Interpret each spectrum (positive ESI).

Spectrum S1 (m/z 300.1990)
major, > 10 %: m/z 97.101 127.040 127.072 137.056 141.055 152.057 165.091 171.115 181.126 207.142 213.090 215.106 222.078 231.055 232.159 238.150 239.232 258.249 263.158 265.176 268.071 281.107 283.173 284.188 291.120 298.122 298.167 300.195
Losses from the precursor: NH3 to 283.173. By mass alone: 97.101 C7H13+. No formula scored well. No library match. It comes off at 2.9 min.

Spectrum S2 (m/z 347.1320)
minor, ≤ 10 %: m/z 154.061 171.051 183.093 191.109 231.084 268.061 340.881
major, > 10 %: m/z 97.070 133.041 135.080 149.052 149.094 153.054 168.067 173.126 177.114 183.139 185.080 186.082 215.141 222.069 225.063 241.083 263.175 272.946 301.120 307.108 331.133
Ion formula probably C13H24NaO9+. It comes off at 2.4 min.

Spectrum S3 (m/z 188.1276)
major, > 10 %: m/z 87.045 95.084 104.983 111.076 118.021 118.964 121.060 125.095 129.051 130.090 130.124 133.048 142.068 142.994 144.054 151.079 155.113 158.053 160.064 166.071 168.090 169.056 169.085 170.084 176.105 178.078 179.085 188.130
The ion is C9H18NO3+. This scan alone may not settle the call. Much of the strong signal is not assigned to this ion. It comes off at 2.1 min.

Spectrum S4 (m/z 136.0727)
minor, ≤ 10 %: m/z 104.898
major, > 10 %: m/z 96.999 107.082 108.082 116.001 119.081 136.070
No formula scored well. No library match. It comes off at 1.8 min.

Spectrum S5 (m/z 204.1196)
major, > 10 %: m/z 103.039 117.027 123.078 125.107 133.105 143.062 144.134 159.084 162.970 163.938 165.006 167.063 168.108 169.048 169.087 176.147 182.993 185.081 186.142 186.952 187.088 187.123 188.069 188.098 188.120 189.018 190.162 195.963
By mass alone: 125.107 C7H13N2+. No formula scored well. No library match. It comes off at 1.6 min.

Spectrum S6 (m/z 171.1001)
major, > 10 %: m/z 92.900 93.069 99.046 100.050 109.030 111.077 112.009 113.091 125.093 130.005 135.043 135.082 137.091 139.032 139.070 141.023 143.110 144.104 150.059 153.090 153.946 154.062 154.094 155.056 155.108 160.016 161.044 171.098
Losses from the precursor: H2O to 153.090. By mass alone: 100.050 C3H6N3O+. No formula scored well. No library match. It comes off at 2.6 min.

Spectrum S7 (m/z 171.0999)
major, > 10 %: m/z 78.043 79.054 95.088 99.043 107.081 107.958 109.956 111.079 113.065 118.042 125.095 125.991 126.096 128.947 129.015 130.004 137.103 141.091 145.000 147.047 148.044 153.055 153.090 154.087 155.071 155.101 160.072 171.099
Losses from the precursor: CH2O2 to 125.095, C2H4O2 to 111.079. By mass alone: 79.054 C6H7+. No formula scored well. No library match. It comes off at 2.1 min.

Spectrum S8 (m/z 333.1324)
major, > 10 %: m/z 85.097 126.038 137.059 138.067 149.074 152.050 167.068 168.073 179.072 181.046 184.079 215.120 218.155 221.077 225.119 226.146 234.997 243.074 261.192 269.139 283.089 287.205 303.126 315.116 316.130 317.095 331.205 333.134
Ion formula probably C18H21O6+. This scan alone may not settle the call. Much of the strong signal is not assigned to this ion. It comes off at 2.9 min.

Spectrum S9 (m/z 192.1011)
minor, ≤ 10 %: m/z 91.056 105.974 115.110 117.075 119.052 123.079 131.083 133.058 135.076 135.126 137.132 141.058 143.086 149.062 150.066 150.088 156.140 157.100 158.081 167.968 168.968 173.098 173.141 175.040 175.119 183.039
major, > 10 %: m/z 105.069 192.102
Ion formula probably C11H14NO2+. This scan alone may not settle the call. It comes off at 3.0 min.

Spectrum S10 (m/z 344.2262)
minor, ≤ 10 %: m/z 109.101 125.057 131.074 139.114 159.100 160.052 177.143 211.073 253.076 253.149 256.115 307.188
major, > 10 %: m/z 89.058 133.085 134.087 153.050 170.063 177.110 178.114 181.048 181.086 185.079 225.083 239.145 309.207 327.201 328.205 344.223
Ion formula probably C14H34NO8+. This scan alone may not settle the call. It comes off at 3.0 min.

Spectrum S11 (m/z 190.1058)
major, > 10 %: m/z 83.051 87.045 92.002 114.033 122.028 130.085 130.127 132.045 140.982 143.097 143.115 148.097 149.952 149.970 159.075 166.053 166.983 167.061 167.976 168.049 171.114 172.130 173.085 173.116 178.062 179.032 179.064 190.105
Losses from the precursor: C2H4O2 to 130.085. By mass alone: 148.097 C6H14NO3+. No formula scored well. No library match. It comes off at 2.5 min.

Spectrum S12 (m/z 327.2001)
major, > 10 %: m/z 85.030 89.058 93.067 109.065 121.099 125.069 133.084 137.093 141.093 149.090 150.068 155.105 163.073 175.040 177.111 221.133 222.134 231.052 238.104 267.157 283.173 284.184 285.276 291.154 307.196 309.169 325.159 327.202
The ion is C14H31O8+. This scan alone may not settle the call. Much of the strong signal is not assigned to this ion. It comes off at 3.1 min.

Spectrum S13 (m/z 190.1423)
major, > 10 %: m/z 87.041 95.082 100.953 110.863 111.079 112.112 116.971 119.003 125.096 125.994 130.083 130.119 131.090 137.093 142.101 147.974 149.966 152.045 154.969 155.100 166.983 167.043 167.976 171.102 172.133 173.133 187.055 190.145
By mass alone: 112.112 C7H14N+. No formula scored well. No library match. It comes off at 2.7 min.

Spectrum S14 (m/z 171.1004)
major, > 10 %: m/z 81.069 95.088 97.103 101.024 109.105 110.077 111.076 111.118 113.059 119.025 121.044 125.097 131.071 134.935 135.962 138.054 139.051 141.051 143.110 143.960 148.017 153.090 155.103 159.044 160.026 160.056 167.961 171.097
Losses from the precursor: H2O to 153.090. By mass alone: 125.097 C8H13O+, 81.069 C6H9+. No formula scored well. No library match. It comes off at 1.0 min.

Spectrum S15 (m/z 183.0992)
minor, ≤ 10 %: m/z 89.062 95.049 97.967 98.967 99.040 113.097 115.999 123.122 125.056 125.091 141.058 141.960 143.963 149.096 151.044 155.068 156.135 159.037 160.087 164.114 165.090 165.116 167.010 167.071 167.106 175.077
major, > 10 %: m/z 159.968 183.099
Ion formula probably C6H11N6O+. This scan alone may not settle the call. It comes off at 2.0 min.

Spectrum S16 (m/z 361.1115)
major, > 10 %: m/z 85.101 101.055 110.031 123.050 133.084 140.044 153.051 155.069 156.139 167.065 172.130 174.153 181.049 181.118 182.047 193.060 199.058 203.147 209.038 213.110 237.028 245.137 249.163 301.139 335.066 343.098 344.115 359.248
The ion is C15H21O10+. This scan alone may not settle the call. Much of the strong signal is not assigned to this ion. It comes off at 2.4 min.

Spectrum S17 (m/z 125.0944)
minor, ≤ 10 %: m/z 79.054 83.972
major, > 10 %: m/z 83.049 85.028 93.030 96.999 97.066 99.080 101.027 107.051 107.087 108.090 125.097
By mass alone: 79.054 C6H7+. No formula scored well. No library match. It comes off at 1.2 min.

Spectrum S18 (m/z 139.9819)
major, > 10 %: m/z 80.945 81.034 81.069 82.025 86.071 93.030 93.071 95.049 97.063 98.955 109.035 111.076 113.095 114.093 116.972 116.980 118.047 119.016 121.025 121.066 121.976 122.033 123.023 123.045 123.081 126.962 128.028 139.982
No formula scored well. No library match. It comes off at 1.3 min.

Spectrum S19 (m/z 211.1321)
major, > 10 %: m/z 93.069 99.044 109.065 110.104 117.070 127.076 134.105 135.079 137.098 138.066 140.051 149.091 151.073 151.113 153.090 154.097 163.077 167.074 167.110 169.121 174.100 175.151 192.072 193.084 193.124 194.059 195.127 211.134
The ion is C12H19O3+. This scan alone may not settle the call. It comes off at 3.0 min.

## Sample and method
Listed for the study as a whole: Homo sapiens, environmental samples
Acquired on: maXis
Preparation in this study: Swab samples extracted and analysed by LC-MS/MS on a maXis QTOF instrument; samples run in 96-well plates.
Material: house floor surface
Dataset: Amazon skin and environmental samples
Accession: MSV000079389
